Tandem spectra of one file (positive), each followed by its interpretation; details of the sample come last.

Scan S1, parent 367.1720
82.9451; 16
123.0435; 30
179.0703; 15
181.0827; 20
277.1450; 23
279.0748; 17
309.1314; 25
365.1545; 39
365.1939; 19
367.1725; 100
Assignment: Ion formula probably C17H28NaO7+. The call may need more than this one scan. Observed at 865 s.

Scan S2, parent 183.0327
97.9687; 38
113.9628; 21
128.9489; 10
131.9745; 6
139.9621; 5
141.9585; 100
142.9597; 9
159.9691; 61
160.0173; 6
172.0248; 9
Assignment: Reads as inorganic or metal-containing ion. Estimated probability 0.80. Observed at 897 s.

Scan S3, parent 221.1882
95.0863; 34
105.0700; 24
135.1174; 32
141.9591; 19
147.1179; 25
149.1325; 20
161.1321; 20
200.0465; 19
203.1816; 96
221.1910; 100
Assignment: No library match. Formula: undetermined. By mass alone: 161.1321 C12H17+, 149.1325 C11H17+, 105.0700 C8H9+. Observed at 901 s.

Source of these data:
Source: Citrus sinensis
Acquired on: maXis 4G
Preparation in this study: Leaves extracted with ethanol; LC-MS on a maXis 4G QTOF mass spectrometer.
Sample: method: maXis 4G LC-MS; material: leaf; extract: ethanol
Study: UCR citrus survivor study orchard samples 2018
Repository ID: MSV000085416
